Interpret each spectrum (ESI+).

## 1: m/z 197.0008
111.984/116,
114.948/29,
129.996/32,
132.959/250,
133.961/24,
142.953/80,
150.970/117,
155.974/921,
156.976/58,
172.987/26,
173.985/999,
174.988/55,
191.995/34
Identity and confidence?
Reads as inorganic or metal-containing ion. Confidence 0.80. RT = 14.5 min

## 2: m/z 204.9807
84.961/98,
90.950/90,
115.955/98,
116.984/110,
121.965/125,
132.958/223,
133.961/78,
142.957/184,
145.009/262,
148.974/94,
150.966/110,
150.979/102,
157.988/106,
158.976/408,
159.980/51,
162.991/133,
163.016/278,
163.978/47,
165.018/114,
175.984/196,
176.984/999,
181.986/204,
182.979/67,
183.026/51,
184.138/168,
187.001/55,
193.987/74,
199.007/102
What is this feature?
Precursor loses CO to 176.984, CH2O2 to 158.976. RT = 14.6 min

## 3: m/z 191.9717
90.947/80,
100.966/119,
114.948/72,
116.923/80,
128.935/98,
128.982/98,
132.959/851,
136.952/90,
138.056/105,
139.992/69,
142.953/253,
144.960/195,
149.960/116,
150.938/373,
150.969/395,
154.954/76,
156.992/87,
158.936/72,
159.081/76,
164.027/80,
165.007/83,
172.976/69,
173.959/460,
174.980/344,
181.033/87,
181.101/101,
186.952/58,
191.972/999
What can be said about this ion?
Tentative composition C5H4Cl2N3O+. This scan alone may not settle the call. Much of the strong signal is not assigned to this ion. RT = 14.6 min

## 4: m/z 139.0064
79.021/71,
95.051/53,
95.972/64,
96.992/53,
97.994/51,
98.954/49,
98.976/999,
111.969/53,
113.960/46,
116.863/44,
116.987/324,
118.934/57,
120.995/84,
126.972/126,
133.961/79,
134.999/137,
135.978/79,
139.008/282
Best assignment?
Tentative composition C3H7O4S+. This scan alone may not settle the call. RT = 14.5 min

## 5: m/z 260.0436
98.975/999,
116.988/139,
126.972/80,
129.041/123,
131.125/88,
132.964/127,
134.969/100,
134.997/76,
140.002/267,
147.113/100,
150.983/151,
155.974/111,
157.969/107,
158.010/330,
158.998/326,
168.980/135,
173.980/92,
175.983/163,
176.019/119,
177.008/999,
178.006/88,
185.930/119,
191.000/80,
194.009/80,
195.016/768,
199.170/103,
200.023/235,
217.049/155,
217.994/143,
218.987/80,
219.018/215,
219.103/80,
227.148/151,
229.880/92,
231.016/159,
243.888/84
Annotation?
Reads as calcium adduct ion (CaC8H14NO6+). This scan alone may not settle the call. Confidence 0.93. RT = 14.5 min

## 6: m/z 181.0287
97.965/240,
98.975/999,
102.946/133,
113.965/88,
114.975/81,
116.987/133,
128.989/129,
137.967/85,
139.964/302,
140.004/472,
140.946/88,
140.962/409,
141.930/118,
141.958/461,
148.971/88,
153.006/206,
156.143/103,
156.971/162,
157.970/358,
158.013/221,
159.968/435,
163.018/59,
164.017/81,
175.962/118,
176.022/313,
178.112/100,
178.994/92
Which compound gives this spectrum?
Tentative composition C4H9N2O4S+. This ion alone may not settle the call. Much of the strong signal is not assigned to this ion. RT = 14.6 min

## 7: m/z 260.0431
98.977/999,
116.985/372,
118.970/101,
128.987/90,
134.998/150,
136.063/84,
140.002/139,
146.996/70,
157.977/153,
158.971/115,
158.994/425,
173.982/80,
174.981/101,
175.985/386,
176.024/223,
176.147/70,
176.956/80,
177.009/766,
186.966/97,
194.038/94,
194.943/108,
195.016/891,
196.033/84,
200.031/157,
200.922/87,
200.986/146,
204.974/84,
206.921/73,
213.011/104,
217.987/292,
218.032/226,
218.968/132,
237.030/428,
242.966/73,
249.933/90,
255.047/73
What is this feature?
Reads as calcium adduct ion (CaC8H14NO6+). This scan alone may not settle the call. Confidence 0.93. RT = 14.6 min

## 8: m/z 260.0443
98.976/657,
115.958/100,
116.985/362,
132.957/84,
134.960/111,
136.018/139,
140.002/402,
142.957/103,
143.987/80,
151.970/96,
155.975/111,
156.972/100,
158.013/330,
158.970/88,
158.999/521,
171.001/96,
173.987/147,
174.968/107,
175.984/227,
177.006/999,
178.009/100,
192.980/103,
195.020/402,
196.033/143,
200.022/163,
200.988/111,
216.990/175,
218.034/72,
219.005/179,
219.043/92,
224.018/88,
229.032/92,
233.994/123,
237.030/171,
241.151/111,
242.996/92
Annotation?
Reads as calcium adduct ion (CaC8H14NO6+). This scan alone may not settle the call. Confidence 0.93. RT = 14.6 min

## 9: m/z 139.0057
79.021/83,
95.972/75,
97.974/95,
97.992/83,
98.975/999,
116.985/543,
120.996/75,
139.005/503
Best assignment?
Tentative composition C3H7O4S+. Confidence 0.83. RT = 14.5 min.
Annotated peaks: 98.975 = H3O4S+ (C3H4 lost); 139.005 = C3H7O4S+ precursor

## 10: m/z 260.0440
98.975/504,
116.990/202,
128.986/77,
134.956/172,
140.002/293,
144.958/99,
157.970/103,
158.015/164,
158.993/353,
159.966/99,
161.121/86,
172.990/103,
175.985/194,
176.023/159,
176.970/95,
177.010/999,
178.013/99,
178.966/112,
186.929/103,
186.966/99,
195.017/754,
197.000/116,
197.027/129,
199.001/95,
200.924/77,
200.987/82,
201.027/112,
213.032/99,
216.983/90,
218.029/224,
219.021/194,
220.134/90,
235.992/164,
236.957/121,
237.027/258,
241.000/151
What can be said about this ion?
Reads as calcium adduct ion (CaC8H14NO6+). This scan alone may not settle the call. Confidence 0.93. RT = 14.6 min

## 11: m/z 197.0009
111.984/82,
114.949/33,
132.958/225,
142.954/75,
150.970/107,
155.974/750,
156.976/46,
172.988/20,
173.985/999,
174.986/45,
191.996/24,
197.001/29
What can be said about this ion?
Reads as inorganic or metal-containing ion. Confidence 0.80. RT = 14.4 min

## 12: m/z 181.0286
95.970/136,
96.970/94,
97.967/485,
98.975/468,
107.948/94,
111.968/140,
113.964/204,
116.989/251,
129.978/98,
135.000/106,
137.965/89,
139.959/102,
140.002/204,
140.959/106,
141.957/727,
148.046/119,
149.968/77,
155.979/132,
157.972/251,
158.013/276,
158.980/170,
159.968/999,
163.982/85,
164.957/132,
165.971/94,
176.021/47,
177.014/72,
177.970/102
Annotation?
Reads as inorganic or metal-containing ion. Confidence 0.80. RT = 14.5 min

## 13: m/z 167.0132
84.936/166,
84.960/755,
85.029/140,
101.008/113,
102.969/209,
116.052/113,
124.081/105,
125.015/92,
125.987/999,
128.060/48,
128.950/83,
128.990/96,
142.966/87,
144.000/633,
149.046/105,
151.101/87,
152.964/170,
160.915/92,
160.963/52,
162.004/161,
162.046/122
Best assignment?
Reads as manganese adduct ion (MnC6H10NO+). Confidence 0.63. RT = 14.5 min

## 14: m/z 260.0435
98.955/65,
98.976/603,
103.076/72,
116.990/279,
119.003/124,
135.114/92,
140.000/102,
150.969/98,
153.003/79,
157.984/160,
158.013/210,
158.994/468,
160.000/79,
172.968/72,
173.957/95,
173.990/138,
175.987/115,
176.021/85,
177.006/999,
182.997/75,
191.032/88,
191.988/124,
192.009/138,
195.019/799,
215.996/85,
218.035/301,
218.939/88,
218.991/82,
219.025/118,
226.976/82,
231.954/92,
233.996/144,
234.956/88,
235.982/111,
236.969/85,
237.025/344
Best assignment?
Reads as calcium adduct ion (CaC8H14NO6+). This scan alone may not settle the call. Confidence 0.93. RT = 14.5 min

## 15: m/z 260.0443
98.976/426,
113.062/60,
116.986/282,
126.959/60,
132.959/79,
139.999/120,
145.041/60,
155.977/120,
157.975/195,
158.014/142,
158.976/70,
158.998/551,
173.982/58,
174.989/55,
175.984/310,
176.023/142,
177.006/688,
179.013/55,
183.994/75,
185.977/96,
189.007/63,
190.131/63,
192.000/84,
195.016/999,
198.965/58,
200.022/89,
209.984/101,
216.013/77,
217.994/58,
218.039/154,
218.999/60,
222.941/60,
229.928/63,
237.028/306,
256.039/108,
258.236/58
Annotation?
Reads as calcium adduct ion (CaC8H14NO6+). Confidence 0.95. RT = 14.6 min

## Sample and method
Acquired on: maXis
Run type: blank
Title: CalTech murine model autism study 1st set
